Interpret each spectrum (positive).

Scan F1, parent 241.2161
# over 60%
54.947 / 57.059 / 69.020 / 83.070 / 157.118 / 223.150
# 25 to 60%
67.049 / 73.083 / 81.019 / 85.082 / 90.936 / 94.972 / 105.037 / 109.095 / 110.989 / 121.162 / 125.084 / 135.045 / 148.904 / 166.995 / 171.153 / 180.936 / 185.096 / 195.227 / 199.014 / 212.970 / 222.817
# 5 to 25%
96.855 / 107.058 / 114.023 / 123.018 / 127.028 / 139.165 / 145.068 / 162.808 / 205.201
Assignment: Tentative composition C15H29O2+. Much of the strong signal is not assigned to this ion. It comes off at 2009 s.

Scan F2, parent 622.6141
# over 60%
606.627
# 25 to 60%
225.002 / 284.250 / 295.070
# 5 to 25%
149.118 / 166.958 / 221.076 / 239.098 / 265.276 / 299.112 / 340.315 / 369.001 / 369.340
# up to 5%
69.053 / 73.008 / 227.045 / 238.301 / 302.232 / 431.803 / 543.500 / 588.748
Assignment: Composition C40H80NO3+; not identified further. A better scan would help confirm this. Much of the strong signal is not assigned to this ion. It comes off at 2009 s.

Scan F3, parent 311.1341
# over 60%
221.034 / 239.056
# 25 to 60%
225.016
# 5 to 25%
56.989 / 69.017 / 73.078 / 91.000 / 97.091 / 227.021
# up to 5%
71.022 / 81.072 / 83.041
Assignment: Reads as siloxane background ion. A better scan would help confirm this. It comes off at 2009 s.

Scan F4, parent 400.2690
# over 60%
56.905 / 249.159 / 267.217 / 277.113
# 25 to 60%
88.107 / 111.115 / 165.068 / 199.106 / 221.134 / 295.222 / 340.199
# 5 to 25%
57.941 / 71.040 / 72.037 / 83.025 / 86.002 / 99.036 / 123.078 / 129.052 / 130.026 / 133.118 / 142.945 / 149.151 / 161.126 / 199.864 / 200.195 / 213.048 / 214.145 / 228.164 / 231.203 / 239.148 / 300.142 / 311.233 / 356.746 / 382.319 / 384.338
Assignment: Tentative composition C21H38NO6+. A better scan would help confirm this. Much of the strong signal is not assigned to this ion. It comes off at 2009 s.

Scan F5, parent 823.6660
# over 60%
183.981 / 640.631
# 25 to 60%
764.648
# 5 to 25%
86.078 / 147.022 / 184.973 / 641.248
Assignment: Tentative composition C46H93N2NaO6P+. A better scan would help confirm this. It comes off at 2009 s.

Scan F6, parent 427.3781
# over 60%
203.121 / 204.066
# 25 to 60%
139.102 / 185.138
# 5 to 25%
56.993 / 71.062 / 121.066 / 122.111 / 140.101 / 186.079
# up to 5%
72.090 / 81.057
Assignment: Composition C26H51O4+; not identified further. A better scan would help confirm this. Much of the strong signal is not assigned to this ion. It comes off at 2011 s.

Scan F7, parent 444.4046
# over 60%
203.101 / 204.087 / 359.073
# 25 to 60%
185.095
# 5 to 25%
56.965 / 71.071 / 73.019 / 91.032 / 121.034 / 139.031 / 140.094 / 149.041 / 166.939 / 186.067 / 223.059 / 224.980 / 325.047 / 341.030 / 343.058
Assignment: Tentative composition C26H54NO4+. Much of the strong signal is not assigned to this ion. It comes off at 2012 s.

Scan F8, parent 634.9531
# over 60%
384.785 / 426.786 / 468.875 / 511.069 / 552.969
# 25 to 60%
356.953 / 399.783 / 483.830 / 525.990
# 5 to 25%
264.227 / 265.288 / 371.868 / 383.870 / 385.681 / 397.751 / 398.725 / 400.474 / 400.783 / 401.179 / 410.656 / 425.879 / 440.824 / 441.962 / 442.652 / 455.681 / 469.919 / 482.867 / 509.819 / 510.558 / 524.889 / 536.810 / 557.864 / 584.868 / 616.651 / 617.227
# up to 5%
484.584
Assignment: Reads as inorganic or metal-containing ion. It comes off at 2012 s.

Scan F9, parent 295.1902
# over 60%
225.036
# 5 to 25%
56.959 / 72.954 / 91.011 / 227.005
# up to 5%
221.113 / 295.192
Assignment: Tentative composition C17H27O4+. This ion alone may not settle the call. Much of the strong signal is not assigned to this ion. It comes off at 2012 s.

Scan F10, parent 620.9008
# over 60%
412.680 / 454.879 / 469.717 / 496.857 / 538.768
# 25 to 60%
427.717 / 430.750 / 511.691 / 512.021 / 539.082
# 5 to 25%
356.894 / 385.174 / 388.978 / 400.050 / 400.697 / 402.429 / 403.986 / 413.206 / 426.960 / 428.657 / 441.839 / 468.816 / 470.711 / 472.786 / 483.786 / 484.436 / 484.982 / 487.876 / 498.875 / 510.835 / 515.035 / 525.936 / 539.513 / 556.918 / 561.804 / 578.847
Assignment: Reads as inorganic or metal-containing ion. It comes off at 2012 s.

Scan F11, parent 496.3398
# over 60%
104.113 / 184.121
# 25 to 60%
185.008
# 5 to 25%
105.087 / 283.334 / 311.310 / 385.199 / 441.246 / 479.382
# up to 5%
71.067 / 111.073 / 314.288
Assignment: Composition C24H51NO7P+; not identified further. A better scan would help confirm this. Much of the strong signal is not assigned to this ion. It comes off at 2012 s.

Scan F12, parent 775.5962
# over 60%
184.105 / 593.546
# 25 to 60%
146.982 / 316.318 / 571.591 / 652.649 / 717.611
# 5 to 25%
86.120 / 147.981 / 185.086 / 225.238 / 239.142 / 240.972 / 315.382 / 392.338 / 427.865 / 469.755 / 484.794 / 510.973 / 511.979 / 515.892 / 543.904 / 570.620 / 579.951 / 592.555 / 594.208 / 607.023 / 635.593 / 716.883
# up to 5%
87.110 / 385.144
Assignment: Tentative composition C42H84N2O8P+. It comes off at 2012 s.

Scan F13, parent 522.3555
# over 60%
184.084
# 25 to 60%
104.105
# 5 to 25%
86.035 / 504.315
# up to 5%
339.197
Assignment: Composition C26H53NO7P+; not identified further. A better scan would help confirm this. Much of the strong signal is not assigned to this ion. It comes off at 2012 s.

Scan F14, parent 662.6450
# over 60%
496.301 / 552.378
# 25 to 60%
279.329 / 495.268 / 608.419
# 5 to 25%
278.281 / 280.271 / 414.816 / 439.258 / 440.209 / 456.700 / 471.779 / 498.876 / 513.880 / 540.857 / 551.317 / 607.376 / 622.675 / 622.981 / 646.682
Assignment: Composition C43H84NO3+; not identified further. A better scan would help confirm this. Much of the strong signal is not assigned to this ion. It comes off at 2012 s.

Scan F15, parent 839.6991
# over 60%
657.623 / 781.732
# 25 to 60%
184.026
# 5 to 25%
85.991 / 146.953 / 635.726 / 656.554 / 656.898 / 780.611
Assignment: Tentative composition C47H97N2NaO6P+. A better scan would help confirm this. It comes off at 2012 s.

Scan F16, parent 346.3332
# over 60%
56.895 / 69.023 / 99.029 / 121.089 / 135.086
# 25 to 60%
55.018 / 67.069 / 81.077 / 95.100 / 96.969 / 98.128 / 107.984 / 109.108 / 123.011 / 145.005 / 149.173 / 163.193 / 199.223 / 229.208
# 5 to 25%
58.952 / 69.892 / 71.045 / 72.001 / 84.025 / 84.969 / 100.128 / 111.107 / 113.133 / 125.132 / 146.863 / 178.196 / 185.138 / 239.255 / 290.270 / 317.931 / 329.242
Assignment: Mass differences fit C4H8 to 290.270. It comes off at 2012 s.

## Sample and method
Sample origin: Homo sapiens
Mass spectrometer: Orbitrap Eclipse
Preparation in this study: NIST SRM 1950 plasma lipid extract, capillary nanoLC, nanoelectrospray, Orbitrap Eclipse; data-dependent MS/MS acquired in Orbitrap or linear ion trap.
This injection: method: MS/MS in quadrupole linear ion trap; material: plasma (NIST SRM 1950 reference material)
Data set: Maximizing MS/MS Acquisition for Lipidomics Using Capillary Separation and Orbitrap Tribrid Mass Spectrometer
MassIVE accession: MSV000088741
